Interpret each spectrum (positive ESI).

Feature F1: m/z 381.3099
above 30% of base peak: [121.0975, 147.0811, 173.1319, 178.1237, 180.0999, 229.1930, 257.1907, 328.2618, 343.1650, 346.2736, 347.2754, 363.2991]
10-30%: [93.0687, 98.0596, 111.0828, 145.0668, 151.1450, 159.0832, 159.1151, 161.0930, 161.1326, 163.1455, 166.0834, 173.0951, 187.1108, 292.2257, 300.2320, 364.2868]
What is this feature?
Tentative composition C22H41N2O3+. A better scan would help confirm this. Estimated probability 0.74. Eluted at 343 s.
Peak assignments: 93.0687 C7H9+ | 98.0596 C5H8NO+ | 121.0975 C4H13N2O2+ | 147.0811 C10H11O+ | 159.1151 C12H15+ | 161.0930 C6H13N2O3+ | 161.1326 C12H17+ | 163.1455 C7H19N2O2+ | 173.0951 C12H13O+ | 173.1319 C13H17+ | 178.1237 C11H16NO+ | 180.0999 C10H14NO2+ | 187.1108 C13H15O+ | 229.1930 C12H25N2O2+ | 292.2257 C18H30NO2+ (C4H11NO lost) | 300.2320 C20H30NO+ (C2H11NO2 lost) | 328.2618 C22H34NO+ (2 H2O + NH3 lost) | 346.2736 C22H36NO2+ (H2O + NH3 lost) | 363.2991 C22H39N2O2+ (H2O lost) | 364.2868 C22H38NO3+ (NH3 lost)

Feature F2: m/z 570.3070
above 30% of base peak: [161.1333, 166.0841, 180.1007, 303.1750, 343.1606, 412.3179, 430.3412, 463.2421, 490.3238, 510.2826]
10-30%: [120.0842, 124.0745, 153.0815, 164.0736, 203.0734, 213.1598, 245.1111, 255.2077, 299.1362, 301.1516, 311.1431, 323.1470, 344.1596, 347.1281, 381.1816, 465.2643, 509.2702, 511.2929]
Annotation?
C29H48NO8S+; most likely C29H47NO8S as [M+H]+. No structure assigned. Class: Steroids and steroid derivatives. A better scan would help confirm this. Estimated probability 0.81. Eluted at 340 s.
Peak assignments: 120.0842 C5H14NS+ | 124.0745 C7H10NO+ | 161.1333 C12H17+ | 164.0736 C6H14NO2S+ | 166.0841 C9H12NO2+ | 180.1007 C10H14NO2+ | 203.0734 C9H15O3S+ | 255.2077 C19H27+ | 323.1470 C17H23O6+ | 412.3179 C27H42NO2+ | 510.2826 C27H44NO6S+ (C2H4O2 lost)

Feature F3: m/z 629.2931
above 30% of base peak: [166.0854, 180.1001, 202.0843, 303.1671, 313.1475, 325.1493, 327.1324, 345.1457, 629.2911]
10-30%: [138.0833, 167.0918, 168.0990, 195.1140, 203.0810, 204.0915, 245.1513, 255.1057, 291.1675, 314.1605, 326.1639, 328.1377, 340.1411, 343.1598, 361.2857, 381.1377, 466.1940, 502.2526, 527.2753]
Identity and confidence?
C33H42N4NaO7+; most likely C33H42N4O7 as [M+Na]+. No structure assigned. Class: Tetrapyrroles and derivatives. This ion alone may not settle the call. Estimated probability 0.72. Eluted at 389 s.

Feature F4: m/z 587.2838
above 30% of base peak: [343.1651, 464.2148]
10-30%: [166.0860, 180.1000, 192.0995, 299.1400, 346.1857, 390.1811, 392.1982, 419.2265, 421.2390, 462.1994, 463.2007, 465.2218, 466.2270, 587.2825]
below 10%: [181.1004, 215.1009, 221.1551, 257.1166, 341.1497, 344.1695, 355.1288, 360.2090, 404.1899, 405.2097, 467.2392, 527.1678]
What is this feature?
C33H39N4O6+; most likely C33H38N4O6 as [M+H]+. No structure assigned. A better scan would help confirm this. Estimated probability 0.91. Eluted at 377 s.
Peak assignments: 166.0860 C9H12NO2+ | 215.1009 C9H15N2O4+ | 221.1551 C14H21O2+ | 257.1166 C16H17O3+ | 462.1994 C26H28N3O5+ | 464.2148 C26H30N3O5+ | 466.2270 C27H32NO6+ | 587.2825 precursor
Structure candidates for C33H38N4O6 [M+H]+, most likely first: C=CC1=C(C)C(Cc2[nH]c(C=c3[nH]c(=CC4=NC(=O)C(C)C4=CC)c(C)c3CCC(=O)O)c(CCC(=O)O)c2C)NC1=O 30% | none of these 70%

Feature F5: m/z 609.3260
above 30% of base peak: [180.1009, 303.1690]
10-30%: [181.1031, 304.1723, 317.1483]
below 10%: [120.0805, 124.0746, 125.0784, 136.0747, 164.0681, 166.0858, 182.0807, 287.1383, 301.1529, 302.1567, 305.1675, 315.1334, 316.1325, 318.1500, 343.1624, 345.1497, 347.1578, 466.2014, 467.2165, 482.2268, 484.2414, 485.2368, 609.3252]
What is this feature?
C33H45N4O7+; most likely C33H44N4O7 as [M+H]+. No structure assigned. Estimated probability 0.85. Eluted at 344 s.
Peak assignments: 124.0746 C7H10NO+ | 180.1009 C10H14NO2+ | 182.0807 C9H12NO3+ | 315.1334 C17H19N2O4+ | 484.2414 C26H34N3O6+ | 609.3252 precursor
Structure candidates for C33H44N4O7 [M+H]+, most likely first: CCC1=C(C)C(Cc2[nH]c(Cc3[nH]c(CC4NC(=O)C(C)=C4CCO)c(C)c3CCC(=O)O)c(CCC(=O)O)c2C)NC1=O 30% | CC=C1C(=O)NC(Cc2[nH]c(Cc3[nH]c(=CC4NC(=O)C(C)C4CC)c(=CO)c3CCC(=O)O)c(CCC(=O)O)c2C)C1C 4% | CCC1C(=O)NC(Cc2[nH]c(Cc3[nH]c(C=C4NC(=O)C(C)C4CC)c(C)c3CCC(=O)O)c(CCC(=O)O)c2C)C1=CO 4% | none of these 62%

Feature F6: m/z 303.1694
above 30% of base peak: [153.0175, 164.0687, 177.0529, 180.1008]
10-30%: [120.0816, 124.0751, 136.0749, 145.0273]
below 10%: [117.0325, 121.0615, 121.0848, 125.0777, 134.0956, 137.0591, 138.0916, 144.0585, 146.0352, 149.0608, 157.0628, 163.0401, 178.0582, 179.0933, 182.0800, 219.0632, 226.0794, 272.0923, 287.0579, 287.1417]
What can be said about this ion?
Tentative composition C17H23N2O3+. A better scan would help confirm this. Estimated probability 0.66. Eluted at 357 s.
Peak assignments: 117.0325 C8H5O+ | 120.0816 C8H10N+ | 121.0615 C3H9N2O3+ | 124.0751 C7H10NO+ | 134.0956 C9H12N+ | 136.0749 C8H10NO+ | 137.0591 C8H9O2+ | 138.0916 C8H12NO+ | 145.0273 C9H5O2+ | 149.0608 C9H9O2+ | 157.0628 C11H9O+ | 163.0401 C9H7O3+ | 164.0687 C9H10NO2+ | 177.0529 C10H9O3+ | 180.1008 C10H14NO2+ | 182.0800 C9H12NO3+ | 287.1417 C16H19N2O3+ (CH4 lost)

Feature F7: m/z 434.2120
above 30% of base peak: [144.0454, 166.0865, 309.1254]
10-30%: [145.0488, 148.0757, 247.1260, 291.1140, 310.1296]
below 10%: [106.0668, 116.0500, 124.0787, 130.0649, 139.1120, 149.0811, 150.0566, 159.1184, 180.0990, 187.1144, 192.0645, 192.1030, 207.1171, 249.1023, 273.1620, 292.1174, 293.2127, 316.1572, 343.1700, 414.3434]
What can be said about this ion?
C25H28N3O4+; most likely C25H27N3O4 as [M+H]+. No structure assigned. A better scan would help confirm this. Estimated probability 0.70. Eluted at 361 s.
Peak assignments: 106.0668 C7H8N+ | 116.0500 C8H6N+ | 130.0649 C9H8N+ | 139.1120 C9H15O+ | 144.0454 C9H6NO+ | 148.0757 C9H10NO+ | 150.0566 C8H8NO2+ | 159.1184 C12H15+ | 166.0865 C9H12NO2+ | 180.0990 C5H14N3O4+ | 192.0645 C10H10NO3+ | 192.1030 C11H14NO2+ | 207.1171 C16H15+ | 249.1023 C16H13N2O+ | 343.1700 C24H23O2+ (CH5N3O2 lost)

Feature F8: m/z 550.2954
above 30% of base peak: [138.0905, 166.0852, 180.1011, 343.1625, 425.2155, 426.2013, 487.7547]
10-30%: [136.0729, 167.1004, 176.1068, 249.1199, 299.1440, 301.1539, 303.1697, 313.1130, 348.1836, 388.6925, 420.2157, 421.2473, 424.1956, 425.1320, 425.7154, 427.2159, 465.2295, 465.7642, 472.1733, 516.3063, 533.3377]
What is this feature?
Precursor loses H2S to 516.3063, C5H7NO3 to 421.2473. Formula: undetermined. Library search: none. Eluted at 369 s.

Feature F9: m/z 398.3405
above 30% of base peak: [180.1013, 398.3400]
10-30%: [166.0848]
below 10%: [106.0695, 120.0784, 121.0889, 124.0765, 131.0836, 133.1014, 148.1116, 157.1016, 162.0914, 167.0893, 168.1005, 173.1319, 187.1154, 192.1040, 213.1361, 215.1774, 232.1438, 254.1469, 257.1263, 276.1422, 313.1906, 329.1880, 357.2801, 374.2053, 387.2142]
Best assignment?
Tentative composition C27H44NO+. A better scan would help confirm this. Eluted at 383 s.

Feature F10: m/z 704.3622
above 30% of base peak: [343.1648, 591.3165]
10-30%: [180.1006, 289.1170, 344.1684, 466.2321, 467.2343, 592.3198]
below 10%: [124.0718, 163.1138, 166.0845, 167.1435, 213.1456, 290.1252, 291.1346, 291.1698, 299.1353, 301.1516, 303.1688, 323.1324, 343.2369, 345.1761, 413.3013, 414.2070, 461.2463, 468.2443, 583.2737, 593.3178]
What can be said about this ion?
Formula candidates: C44H50NO7+ (score 0.10, explains 96%). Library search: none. Eluted at 373 s.

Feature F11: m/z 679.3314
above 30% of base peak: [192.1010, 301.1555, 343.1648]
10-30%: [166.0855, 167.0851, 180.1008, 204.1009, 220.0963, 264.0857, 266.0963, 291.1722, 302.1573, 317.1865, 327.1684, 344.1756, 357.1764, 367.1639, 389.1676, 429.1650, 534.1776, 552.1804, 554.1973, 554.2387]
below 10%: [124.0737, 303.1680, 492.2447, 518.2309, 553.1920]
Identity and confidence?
Tentative composition C34H48N4NaO9+. This ion alone may not settle the call. Estimated probability 0.56. Eluted at 356 s.
Peak assignments: 167.0851 C13H11+ | 553.1920 C25H30N4NaO9+

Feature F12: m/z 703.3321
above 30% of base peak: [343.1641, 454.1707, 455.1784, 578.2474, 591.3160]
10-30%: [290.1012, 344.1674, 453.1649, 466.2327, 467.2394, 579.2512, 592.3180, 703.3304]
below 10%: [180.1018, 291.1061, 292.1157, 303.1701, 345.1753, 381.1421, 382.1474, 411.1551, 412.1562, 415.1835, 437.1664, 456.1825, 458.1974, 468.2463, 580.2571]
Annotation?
Formula candidates: C32H51N2O15+ (score 0.09, explains 100%). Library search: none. Eluted at 392 s.

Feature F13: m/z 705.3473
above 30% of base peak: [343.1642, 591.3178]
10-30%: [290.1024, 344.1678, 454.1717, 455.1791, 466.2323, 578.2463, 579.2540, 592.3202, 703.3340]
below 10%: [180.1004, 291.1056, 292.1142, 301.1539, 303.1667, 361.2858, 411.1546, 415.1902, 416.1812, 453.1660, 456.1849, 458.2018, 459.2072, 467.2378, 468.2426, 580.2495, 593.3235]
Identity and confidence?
Tentative composition C38H49N4O9+. Class: Tetrapyrroles and derivatives. This ion alone may not settle the call. Estimated probability 0.72. Eluted at 388 s.
Peak assignments: 180.1004 C10H14NO2+ | 290.1024 C15H16NO5+ | 454.1717 C27H24N3O4+ | 591.3178 C33H43N4O6+

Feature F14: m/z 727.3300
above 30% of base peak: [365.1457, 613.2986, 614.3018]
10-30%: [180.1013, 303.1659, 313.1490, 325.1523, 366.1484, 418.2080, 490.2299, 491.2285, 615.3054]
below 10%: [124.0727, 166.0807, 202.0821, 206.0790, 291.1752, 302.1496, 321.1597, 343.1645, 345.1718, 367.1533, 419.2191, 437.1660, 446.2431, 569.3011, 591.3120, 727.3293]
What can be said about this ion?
C38H48N4NaO9+; most likely C38H48N4O9 as [M+Na]+. No structure assigned. Class: Tetrapyrroles and derivatives. Estimated probability 0.75. Eluted at 390 s.
Peak assignments: 166.0807 C4H12N3O4+

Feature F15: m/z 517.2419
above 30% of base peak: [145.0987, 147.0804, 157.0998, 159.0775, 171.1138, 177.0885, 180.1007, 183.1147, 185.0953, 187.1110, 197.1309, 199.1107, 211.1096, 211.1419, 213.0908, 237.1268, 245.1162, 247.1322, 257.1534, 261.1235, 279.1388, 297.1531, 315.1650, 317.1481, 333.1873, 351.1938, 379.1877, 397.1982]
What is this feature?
C28H37O9+; most likely C28H36O9 as [M+H]+. No structure assigned. A better scan would help confirm this. Estimated probability 0.89. Eluted at 391 s.
Peak assignments: 147.0804 C10H11O+ | 157.0998 C12H13+ | 183.1147 C14H15+ | 185.0953 C13H13O+ | 187.1110 C13H15O+ | 197.1309 C15H17+ | 199.1107 C14H15O+ | 211.1096 C15H15O+ | 213.0908 C14H13O2+ | 237.1268 C17H17O+ | 245.1162 C15H17O3+ | 247.1322 C15H19O3+ | 257.1534 C17H21O2+ | 279.1388 C19H19O2+ | 297.1531 C12H25O8+ | 315.1650 C12H27O9+ | 351.1938 C23H27O3+ | 379.1877 C24H27O4+ | 397.1982 C24H29O5+

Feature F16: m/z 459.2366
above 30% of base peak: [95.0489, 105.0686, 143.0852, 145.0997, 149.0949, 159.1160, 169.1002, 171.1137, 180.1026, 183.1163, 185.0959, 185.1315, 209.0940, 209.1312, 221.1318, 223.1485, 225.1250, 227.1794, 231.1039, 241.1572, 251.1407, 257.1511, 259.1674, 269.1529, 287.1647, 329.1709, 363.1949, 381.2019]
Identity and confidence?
Tentative composition C26H35O7+. A better scan would help confirm this. Estimated probability 0.69. Eluted at 341 s.
Peak assignments: 95.0489 C6H7O+ | 105.0686 C8H9+ | 143.0852 C11H11+ | 145.0997 C11H13+ | 149.0949 C10H13O+ | 159.1160 C12H15+ | 169.1002 C13H13+ | 183.1163 C14H15+ | 185.0959 C13H13O+ | 185.1315 C14H17+ | 209.0940 C15H13O+ | 209.1312 C16H17+ | 221.1318 C17H17+ | 223.1485 C17H19+ | 225.1250 C16H17O+ | 227.1794 C17H23+ | 231.1039 C14H15O3+ | 241.1572 C17H21O+ | 251.1407 C18H19O+ | 257.1511 C17H21O2+ | 259.1674 C17H23O2+ | 269.1529 C18H21O2+ | 287.1647 C18H23O3+ | 329.1709 C20H25O4+ | 363.1949 C24H27O3+ (C2H8O4 lost) | 381.2019 C24H29O4+ (C2H6O3 lost)

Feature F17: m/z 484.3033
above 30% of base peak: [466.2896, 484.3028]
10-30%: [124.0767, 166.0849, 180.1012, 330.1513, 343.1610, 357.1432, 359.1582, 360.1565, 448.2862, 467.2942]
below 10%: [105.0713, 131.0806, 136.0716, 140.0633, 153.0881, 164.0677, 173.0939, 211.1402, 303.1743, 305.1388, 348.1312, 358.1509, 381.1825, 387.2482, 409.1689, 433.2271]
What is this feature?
Tentative composition C29H42NO5+. A better scan would help confirm this. Eluted at 347 s.

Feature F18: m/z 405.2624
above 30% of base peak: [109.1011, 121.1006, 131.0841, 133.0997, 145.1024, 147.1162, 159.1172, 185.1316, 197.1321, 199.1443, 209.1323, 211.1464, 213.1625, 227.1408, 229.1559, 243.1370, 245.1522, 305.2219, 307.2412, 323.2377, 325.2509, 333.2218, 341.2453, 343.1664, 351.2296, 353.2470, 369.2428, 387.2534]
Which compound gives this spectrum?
C24H37O5+; most likely C24H36O5 as [M+H]+. No structure assigned. Class: Steroids and steroid derivatives. Estimated probability 0.90. Eluted at 353 s.
Peak assignments: 109.1011 C8H13+ | 121.1006 C9H13+ | 131.0841 C10H11+ | 133.0997 C10H13+ | 145.1024 C11H13+ | 147.1162 C11H15+ | 159.1172 C12H15+ | 185.1316 C14H17+ | 197.1321 C15H17+ | 209.1323 C16H17+ | 211.1464 C16H19+ | 213.1625 C16H21+ | 227.1408 C16H19O+ | 229.1559 C16H21O+ | 243.1370 C16H19O2+ | 245.1522 C16H21O2+ | 307.2412 C23H31+ (CH6O5 lost) | 323.2377 C23H31O+ (CH6O4 lost) | 325.2509 C23H33O+ (CH4O4 lost) | 333.2218 C24H29O+ (H8O4 lost) | 341.2453 C23H33O2+ (CH2O2 + H2O lost) | 351.2296 C24H31O2+ (3 H2O lost) | 369.2428 C24H33O3+ (2 H2O lost) | 387.2534 C24H35O4+ (H2O lost)
Structure candidates for C24H36O5 [M+H]+, most likely first: 7beta-hydroxy-3,12-dioxo-5beta-cholan-24-oate, CC(CCC(=O)O)C1CCC2C3C(O)CC4CC(=O)CCC4(C)C3CC(=O)C12C 9% | 3alpha-Hydroxy-11,12-dioxo-5beta-cholan-24-oic Acid, CC(CCC(=O)O)C1CCC2C3CCC4CC(O)CCC4(C)C3C(=O)C(=O)C12C 4% | none of these 87%

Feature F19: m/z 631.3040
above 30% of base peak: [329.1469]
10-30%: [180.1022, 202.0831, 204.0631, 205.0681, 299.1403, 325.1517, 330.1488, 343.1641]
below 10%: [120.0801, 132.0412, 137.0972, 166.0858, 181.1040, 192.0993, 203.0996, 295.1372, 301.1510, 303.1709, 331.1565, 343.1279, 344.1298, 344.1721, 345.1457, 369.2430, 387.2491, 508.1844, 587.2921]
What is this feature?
Tentative composition C32H48NaO11+. This ion alone may not settle the call. Estimated probability 0.70. Eluted at 352 s.
Peak assignments: 137.0972 C9H13O+ | 295.1372 C12H23O8+ | 301.1510 C11H25O9+ | 325.1517 C13H25O9+

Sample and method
Organisms in the study include: Homo sapiens, Rattus norvegicus
Instrument: maXis
Preparation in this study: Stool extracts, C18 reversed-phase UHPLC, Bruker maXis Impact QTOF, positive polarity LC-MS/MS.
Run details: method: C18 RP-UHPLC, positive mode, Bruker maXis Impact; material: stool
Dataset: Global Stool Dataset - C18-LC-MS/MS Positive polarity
Keywords: Stool
Accession: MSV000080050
